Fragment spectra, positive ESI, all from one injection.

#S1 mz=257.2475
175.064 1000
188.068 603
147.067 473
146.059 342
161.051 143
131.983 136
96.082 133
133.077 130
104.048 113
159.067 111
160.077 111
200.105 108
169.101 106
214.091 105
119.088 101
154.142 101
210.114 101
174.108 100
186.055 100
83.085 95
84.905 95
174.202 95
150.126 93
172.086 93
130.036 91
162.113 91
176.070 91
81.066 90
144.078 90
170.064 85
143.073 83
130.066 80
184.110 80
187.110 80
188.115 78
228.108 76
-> By mass alone: 83.085 C6H11+. Eluted at 9.7 min.

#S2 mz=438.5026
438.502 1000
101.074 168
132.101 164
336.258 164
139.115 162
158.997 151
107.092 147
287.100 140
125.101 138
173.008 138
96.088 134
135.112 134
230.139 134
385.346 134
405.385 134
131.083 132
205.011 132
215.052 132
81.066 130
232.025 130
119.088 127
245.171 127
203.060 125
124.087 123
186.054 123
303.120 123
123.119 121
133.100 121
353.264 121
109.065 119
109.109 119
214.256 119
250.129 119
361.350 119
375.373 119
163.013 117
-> Best ion formula, uncertain: C30H64N+. This scan alone may not settle the call. Some main peaks are unassigned, so the spectrum may be mixed. Eluted at 9.8 min.

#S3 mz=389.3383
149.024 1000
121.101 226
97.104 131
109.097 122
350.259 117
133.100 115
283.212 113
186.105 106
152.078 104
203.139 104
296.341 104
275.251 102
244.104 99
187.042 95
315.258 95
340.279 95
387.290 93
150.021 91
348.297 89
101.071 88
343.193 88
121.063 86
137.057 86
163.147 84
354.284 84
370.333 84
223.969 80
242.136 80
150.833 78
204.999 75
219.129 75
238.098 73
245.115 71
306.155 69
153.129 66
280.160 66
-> By mass alone: 121.101 C9H13+, 101.071 C4H9N2O+. Eluted at 10.1 min.

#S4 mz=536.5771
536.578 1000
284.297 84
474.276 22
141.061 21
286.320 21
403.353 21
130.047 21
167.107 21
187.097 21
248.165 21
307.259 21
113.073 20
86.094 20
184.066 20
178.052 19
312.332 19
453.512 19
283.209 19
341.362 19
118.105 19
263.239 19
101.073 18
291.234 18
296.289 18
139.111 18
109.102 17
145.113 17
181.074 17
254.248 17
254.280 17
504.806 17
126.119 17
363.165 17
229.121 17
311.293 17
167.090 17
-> Best ion formula, uncertain: C36H74NO+. Eluted at 10.3 min.

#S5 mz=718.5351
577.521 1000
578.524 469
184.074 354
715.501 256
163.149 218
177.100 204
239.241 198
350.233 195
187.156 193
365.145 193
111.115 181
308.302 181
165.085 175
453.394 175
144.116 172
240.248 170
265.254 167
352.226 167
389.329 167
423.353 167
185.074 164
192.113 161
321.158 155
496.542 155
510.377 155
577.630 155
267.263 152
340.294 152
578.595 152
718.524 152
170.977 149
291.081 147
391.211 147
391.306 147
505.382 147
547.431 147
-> Best ion formula, uncertain: C39H77NO8P+. Eluted at 10.3 min.
Assigned peaks: 577.521 C37H69O4+ | 496.542 C33H70NO+ | 453.394 C28H53O4+ | 389.329 C25H43NO2+• | 350.233 C20H32NO4+ | 321.158 C18H26O3P+ | 265.254 C18H33O+

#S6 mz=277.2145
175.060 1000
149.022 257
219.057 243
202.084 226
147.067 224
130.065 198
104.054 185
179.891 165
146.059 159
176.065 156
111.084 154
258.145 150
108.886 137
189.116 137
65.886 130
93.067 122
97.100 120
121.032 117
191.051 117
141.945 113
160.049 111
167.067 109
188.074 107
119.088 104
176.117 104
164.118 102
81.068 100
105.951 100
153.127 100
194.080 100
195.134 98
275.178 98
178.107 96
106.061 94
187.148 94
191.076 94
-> Best ion formula, uncertain: C18H29O2+. The call may need more than this one scan. Some main peaks are unassigned, so the spectrum may be mixed. Eluted at 10.6 min.

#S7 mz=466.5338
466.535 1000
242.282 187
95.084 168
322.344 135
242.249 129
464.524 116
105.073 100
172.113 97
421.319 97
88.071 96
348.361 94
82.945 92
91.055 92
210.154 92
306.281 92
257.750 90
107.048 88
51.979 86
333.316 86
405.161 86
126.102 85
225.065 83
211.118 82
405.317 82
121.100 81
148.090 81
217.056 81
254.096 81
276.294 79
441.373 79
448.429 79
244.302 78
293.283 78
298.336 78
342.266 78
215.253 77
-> Best ion formula, uncertain: C32H68N+. Eluted at 10.6 min.

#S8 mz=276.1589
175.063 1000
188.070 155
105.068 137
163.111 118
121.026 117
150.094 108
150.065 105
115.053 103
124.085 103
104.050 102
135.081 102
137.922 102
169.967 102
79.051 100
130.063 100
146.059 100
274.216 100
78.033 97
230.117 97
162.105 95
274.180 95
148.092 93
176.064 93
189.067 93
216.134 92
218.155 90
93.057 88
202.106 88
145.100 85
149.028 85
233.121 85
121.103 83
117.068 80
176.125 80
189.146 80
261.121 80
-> C16H22NO3+; most likely C16H21NO3 as [M+H]+. No structure assigned. Eluted at 11.2 min.
Assigned peaks: 230.117 C14H16NO2+ (loss of C2H6O) | 218.155 C14H20NO+ (loss of C2H2O2) | 188.070 C11H10NO2+ (loss of C5H12O) | 175.063 C10H9NO2+• | 163.111 C11H15O+ | 146.059 C9H8NO+ | 145.100 C11H13+ | 135.081 C9H11O+ | 115.053 C9H7+ | 104.050 C7H6N+ | 78.033 C5H4N+

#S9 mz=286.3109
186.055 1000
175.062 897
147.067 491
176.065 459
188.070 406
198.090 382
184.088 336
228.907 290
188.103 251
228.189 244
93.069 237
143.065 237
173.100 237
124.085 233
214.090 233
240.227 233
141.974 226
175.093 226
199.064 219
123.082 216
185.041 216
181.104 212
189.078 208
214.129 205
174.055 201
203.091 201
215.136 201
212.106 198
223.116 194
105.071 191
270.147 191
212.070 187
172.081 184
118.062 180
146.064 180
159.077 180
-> Best ion formula, uncertain: C18H40NO+. Some main peaks are unassigned, so the spectrum may be mixed. Eluted at 11.4 min.

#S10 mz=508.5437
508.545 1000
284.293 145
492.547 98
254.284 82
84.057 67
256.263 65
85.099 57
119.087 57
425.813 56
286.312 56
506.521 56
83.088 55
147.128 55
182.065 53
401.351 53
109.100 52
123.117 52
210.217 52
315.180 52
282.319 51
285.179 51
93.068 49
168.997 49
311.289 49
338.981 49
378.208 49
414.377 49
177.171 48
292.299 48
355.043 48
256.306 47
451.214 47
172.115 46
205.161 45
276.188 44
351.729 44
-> Best ion formula, uncertain: C34H70NO+. This scan alone may not settle the call. Eluted at 11.5 min.

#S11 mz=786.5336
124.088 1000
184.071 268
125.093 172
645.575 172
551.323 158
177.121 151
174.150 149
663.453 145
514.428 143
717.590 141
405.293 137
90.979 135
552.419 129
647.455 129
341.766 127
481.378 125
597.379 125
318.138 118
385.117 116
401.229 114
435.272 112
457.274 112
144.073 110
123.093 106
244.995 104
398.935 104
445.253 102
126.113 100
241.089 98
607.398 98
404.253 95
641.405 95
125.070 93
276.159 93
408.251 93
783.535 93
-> Best ion formula, uncertain: C42H77NO10P+. This scan alone may not settle the call. Eluted at 11.8 min.
Assigned peaks: 607.398 C31H60O9P+ | 552.419 C32H59NO4P+ | 481.378 C29H54O3P+ | 457.274 C24H42O6P+ | 445.253 C19H42O9P+ | 435.272 C25H39O6+ | 385.117 C21H22O5P+ | 276.159 C16H22NO3+ | 174.150 C9H20NO2+

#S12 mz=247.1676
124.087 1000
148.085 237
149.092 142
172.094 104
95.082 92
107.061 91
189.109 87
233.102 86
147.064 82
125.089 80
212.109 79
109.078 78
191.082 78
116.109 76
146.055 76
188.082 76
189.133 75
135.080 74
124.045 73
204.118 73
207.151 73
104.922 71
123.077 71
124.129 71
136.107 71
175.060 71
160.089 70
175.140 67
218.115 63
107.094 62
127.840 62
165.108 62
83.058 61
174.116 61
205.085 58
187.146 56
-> Best ion formula, uncertain: C12H19N6+. This scan alone may not settle the call. Eluted at 12.8 min.
Assigned peaks: 124.087 C6H10N3+ | 107.061 C6H7N2+

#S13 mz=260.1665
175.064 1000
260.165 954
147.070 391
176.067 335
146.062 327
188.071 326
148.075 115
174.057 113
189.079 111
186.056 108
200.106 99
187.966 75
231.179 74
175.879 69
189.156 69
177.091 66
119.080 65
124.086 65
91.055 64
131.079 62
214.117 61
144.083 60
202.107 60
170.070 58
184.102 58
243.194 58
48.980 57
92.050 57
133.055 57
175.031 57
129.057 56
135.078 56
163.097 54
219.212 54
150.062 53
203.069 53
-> C16H22NO2+; most likely C16H21NO2 as [M+H]+. No structure assigned. Eluted at 12.9 min.
Ranked candidates for C16H21NO2 [M+H]+: 2-heptyl-3-hydroxy-4(1H)-Quinolone, CCCCCCCc1nc2ccccc2c(O)c1O, p=21% | none of these, p=79%
Assigned peaks: 260.165 precursor | 200.106 C13H14NO+ (loss of C3H8O) | 189.079 C11H11NO2+• | 188.071 C11H10NO2+ (loss of C5H12) | 177.091 C11H13O2+ (loss of C5H9N) | 175.064 C10H9NO2+• | 92.050 C6H6N+ | 91.055 C7H7+

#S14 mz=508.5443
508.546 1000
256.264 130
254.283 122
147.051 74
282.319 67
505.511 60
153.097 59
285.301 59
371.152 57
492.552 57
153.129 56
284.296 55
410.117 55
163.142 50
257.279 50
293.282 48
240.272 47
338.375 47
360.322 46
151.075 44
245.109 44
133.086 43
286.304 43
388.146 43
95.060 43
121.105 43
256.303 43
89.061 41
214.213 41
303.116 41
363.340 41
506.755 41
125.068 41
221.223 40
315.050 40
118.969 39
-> Best ion formula, uncertain: C34H70NO+. Eluted at 13.0 min.

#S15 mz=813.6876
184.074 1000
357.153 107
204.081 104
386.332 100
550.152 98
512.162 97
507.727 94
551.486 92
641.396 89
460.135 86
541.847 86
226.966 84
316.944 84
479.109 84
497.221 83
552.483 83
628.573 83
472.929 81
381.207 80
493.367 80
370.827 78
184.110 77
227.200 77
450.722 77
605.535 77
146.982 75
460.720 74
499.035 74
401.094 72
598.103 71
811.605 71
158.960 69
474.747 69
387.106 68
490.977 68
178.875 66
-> Best ion formula, uncertain: C47H94N2O6P+. Eluted at 13.3 min.
Assigned peaks: 605.535 C34H74N2O4P+ | 551.486 C30H68N2O4P+ | 493.367 C26H54O6P+ | 227.200 C14H27O2+ | 204.081 C15H10N+ | 184.110 C6H19NO3P+ | 158.960 C3N2O4P+

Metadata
Sample origin: Pseudomonas aeruginosa
Mass spectrometer: maXis
Treatment: no bicarbonate (control)
Strain: PAO1
Study: Bicarbonate and Pseudomonas 3D
MassIVE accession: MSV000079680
